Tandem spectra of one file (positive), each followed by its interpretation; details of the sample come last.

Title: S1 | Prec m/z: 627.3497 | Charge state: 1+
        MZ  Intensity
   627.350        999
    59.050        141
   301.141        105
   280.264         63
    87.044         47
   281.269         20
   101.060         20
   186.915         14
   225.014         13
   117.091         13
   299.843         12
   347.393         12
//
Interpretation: Fragments with one fitting formula: 117.091 C6H13O2+, 101.060 C5H9O2+, 87.044 C4H7O2+, 59.050 C3H7O+. No confident formula. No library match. Retention time: 634 s.

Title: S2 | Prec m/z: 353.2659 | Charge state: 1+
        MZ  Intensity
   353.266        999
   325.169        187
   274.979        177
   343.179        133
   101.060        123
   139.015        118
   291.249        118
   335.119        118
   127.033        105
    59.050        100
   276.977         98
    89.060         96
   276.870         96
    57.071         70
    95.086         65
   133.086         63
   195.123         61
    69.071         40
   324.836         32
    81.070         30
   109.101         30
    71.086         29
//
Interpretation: Fragments with one fitting formula: 133.086 C6H13O3+, 109.101 C8H13+, 101.060 C5H9O2+, 95.086 C7H11+, 89.060 C4H9O2+, 81.070 C6H9+, 71.086 C5H11+, 69.071 C5H9+, 59.050 C3H7O+, 57.071 C4H9+. No confident formula. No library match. Retention time: 650 s.

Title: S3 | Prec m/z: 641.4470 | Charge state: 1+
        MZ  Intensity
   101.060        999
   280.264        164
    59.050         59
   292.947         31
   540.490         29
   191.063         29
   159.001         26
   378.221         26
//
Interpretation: Tentative composition C32H65O12+. Retention time: 607 s.
Candidates for C32H64O12 [M+H]+, with the chance of each: CCCCCCCCCOCCOCCOCCOCCOCCOCCOCCOCCOCCOCCOCC1CO1, p=20% | other, p=80%
Peaks: 101.060 C5H9O2+ | 59.050 C3H7O+

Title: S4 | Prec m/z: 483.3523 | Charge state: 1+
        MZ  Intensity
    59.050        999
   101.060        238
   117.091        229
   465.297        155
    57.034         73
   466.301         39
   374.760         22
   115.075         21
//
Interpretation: [M+H]+ of C24H50O9; best candidate, uncertain: PPG (8), CC(O)COC(C)COC(C)COC(C)COC(C)COC(C)COC(C)COC(C)CO. Retention time: 596 s.
Candidates for C24H50O9 [M+H]+, with the chance of each: PPG (8), CC(O)COC(C)COC(C)COC(C)COC(C)COC(C)COC(C)COC(C)CO, p=58% | other, p=42%
Peaks: 117.091 C6H13O2+ | 101.060 C5H9O2+ | 59.050 C3H7O+ | 57.034 C3H5O+

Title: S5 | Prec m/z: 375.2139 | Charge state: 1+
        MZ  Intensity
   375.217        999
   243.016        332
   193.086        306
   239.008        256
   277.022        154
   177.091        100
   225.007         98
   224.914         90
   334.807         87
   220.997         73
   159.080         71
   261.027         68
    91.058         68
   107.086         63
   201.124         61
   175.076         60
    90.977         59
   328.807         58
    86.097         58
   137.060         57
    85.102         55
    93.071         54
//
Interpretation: Fragments with one fitting formula: 137.060 C8H9O2+, 107.086 C8H11+, 93.071 C7H9+, 86.097 C5H12N+, 85.102 C6H13+. No confident formula. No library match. Retention time: 524 s.

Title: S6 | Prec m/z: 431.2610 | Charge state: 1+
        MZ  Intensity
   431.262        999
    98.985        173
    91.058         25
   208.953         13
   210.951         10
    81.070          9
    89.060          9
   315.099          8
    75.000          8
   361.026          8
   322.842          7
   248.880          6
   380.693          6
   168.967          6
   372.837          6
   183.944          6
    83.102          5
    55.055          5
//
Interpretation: Tentative composition C20H40NaO8+. Another ion of the same compound would help confirm this. Retention time: 578 s.
Peaks: 431.262 C20H40NaO8+ precursor | 89.060 C4H9O2+ | 81.070 C6H9+

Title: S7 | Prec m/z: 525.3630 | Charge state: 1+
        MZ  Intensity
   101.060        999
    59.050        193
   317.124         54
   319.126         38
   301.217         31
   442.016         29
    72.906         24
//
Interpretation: Tentative composition C26H53O10+. Retention time: 642 s.
Candidates for C26H52O10 [M+H]+, with the chance of each: CC(=O)OCCCOCCCOCCCOCCCOCCCOCCCOCCCOCCCO, p=20% | other, p=80%
Peaks: 101.060 C5H9O2+ | 59.050 C3H7O+

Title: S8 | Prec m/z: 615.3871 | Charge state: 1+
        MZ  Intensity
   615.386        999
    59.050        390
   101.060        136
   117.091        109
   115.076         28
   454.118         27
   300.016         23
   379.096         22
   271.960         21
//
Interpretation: Fragments with one fitting formula: 117.091 C6H13O2+, 115.076 C6H11O2+, 101.060 C5H9O2+. No confident formula. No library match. Retention time: 556 s.

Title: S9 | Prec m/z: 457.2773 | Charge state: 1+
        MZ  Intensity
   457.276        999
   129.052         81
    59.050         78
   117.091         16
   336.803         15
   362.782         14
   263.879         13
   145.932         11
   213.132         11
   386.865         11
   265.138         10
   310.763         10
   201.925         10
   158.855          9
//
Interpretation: [M+Na]+ of C22H42O8; a weak lead is Bis[2-(2-butoxyethoxy)ethyl] hexandioate, CCCCOCCOCCOC(=O)CCCCC(=O)OCCOCCOCCCC or something close to it. Another ion of the same compound would help confirm this. Retention time: 571 s.
Peaks: 457.276 C22H42NaO8+ precursor | 129.052 C4H10NaO3+ | 117.091 C6H13O2+ | 59.050 C3H7O+

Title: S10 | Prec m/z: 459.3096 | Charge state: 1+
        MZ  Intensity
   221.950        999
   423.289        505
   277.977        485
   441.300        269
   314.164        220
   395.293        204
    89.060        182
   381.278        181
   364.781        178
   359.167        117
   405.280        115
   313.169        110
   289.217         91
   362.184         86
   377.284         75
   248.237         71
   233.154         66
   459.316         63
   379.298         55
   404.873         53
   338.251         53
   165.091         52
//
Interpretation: Mass differences fit H2O to 441.300, 2 H2O to 423.289, 3 H2O to 405.280. Fragments with one fitting formula: 89.060 C4H9O2+. No confident formula. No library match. Retention time: 612 s.

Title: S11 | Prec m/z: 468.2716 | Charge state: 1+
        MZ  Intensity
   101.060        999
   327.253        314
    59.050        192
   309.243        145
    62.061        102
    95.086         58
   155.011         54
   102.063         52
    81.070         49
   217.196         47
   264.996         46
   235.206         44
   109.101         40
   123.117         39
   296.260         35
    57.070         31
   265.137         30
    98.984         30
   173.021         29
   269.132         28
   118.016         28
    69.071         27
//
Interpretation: A weak lead: LPE 16:1;O, C21H42NO8P, [M+H]+. Retention time: 541 s.
Peaks: 327.253 C19H35O4+ | 309.243 C19H33O3+ | 235.206 C16H27O+ | 217.196 C16H25+ | 155.011 C3H8O5P+ | 101.060 C5H9O2+ | 95.086 C7H11+ | 81.070 C6H9+ | 62.061 C2H8NO+ | 59.050 C3H7O+

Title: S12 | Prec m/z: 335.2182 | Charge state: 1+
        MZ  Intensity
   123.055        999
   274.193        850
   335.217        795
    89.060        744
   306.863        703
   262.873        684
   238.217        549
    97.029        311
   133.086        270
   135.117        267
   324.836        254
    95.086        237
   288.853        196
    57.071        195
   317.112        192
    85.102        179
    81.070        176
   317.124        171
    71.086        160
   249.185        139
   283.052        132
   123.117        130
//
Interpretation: Fragments with one fitting formula: 135.117 C10H15+, 133.086 C6H13O3+, 123.117 C9H15+, 123.055 C6H7N2O+, 97.029 C5H5O2+, 95.086 C7H11+, 89.060 C4H9O2+, 85.102 C6H13+, 81.070 C6H9+, 71.086 C5H11+, 57.071 C4H9+. No confident formula. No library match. Retention time: 620 s.

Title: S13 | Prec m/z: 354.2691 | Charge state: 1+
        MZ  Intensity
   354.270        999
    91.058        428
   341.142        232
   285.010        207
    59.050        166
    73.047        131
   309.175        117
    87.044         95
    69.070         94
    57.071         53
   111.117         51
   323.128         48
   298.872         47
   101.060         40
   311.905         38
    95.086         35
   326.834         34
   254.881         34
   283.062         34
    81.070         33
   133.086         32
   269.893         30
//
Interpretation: Fragments with one fitting formula: 133.086 C6H13O3+, 111.117 C8H15+, 101.060 C5H9O2+, 95.086 C7H11+, 87.044 C4H7O2+, 81.070 C6H9+, 69.070 C5H9+, 57.071 C4H9+. No confident formula. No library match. Retention time: 653 s.

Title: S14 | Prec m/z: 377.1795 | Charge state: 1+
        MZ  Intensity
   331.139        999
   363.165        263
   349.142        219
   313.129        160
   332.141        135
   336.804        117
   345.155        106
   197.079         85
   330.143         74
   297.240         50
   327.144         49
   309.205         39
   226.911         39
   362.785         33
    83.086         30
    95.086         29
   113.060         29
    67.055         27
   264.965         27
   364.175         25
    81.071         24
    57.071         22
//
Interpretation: Mass differences fit CH4O to 345.155, C2H6O to 331.139. Candidate ion formulas, none certain: C17H29O9+ 0.21. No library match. Retention time: 606 s.

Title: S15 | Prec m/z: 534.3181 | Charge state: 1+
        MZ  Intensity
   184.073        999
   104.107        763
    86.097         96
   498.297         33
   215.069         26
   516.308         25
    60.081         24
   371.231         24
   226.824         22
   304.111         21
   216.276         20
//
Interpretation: Likely the lipid PC 18:2 (C26H48NO8P, [M+H]+). Retention time: 630 s.
Peaks: 184.073 C5H15NO4P+ | 104.107 C5H14NO+ | 86.097 C5H12N+

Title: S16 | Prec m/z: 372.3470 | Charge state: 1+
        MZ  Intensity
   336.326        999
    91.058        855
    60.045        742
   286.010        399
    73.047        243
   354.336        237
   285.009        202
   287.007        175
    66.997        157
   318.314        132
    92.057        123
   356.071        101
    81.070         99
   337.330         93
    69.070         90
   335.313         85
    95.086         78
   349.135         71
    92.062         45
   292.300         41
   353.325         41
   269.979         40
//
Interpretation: Mass differences fit H2O to 354.336. Fragments with one fitting formula: 95.086 C7H11+, 81.070 C6H9+, 69.070 C5H9+, 60.045 C2H6NO+. No confident formula. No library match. Retention time: 618 s.

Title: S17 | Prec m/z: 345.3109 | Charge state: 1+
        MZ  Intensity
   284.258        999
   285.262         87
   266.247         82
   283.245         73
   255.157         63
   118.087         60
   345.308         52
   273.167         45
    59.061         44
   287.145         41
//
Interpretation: Fragments with one fitting formula: 118.087 C5H12NO2+. Candidate ion formulas, none certain: C19H41N2O3+ 0.37. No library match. Retention time: 638 s.

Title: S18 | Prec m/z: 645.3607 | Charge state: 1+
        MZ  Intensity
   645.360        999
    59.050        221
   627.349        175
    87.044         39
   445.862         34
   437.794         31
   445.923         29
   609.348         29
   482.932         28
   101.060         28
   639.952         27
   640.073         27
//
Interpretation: Tentative composition C34H54NaO10+. Retention time: 657 s.

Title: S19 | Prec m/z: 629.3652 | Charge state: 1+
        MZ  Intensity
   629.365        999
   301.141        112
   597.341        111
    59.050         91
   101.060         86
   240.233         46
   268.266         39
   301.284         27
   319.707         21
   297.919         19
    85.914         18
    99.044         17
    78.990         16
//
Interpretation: Mass differences fit CH4O to 597.341. Fragments with one fitting formula: 101.060 C5H9O2+, 99.044 C5H7O2+, 59.050 C3H7O+. Candidate ion formulas, none certain: C31H53N2O11+ 0.09. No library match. Retention time: 542 s.

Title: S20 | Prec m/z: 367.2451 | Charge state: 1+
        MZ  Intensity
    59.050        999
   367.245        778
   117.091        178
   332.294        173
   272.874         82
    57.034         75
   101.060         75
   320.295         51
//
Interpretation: Fragments with one fitting formula: 117.091 C6H13O2+, 101.060 C5H9O2+, 59.050 C3H7O+, 57.034 C3H5O+. Candidate ion formulas, none certain: C19H36NaO5+ 0.15. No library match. Retention time: 545 s.

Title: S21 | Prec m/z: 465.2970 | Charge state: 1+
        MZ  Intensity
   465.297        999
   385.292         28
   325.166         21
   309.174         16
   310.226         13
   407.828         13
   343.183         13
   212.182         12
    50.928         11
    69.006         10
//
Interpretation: The ion is C28H42NaO4+. Another ion of the same compound would help confirm this. Retention time: 651 s.

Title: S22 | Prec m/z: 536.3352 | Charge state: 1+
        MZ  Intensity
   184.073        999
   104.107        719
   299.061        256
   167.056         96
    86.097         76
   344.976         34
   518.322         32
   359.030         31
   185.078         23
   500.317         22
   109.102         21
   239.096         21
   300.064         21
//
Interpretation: A weak lead: LPC 18:2;O, C26H50NO8P, [M+H]+. Retention time: 590 s.
Peaks: 184.073 C5H15NO4P+ | 104.107 C5H14NO+ | 86.097 C5H12N+

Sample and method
Source: Bathymodiolus azoricus
Acquired on: Q Exactive
Study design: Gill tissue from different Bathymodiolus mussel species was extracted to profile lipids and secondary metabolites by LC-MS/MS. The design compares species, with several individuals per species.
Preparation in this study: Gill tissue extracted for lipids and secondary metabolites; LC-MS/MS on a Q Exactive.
Material: gill tissue
Title: Bathymodiolus comp
Accession: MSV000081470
